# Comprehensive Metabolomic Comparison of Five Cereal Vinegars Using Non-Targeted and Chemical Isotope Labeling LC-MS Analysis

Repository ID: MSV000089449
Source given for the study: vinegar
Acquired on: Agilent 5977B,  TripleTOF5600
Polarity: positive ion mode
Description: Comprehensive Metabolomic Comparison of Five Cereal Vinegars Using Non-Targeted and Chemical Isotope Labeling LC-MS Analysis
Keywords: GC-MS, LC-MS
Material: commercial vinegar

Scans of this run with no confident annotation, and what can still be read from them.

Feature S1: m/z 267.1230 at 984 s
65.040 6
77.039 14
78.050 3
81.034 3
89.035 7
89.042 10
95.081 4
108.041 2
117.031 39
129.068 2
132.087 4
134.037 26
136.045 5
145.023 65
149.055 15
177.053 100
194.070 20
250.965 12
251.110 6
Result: Composition C14H19O5+; not identified further. This scan alone may not settle the call. Some main peaks are unassigned, so the spectrum may be mixed.

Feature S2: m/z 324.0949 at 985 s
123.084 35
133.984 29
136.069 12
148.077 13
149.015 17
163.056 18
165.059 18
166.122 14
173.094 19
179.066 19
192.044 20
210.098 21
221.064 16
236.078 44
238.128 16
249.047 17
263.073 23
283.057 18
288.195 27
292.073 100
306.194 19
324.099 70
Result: Ion formula probably C19H15O5+. What was isolated is the M+1 isotope of that ion.

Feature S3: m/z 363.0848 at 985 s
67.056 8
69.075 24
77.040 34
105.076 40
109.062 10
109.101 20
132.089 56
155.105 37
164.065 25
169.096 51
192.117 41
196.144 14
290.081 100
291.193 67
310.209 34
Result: Composition C19H16NaO6+; not identified further. Another ion of the same compound would help confirm this.
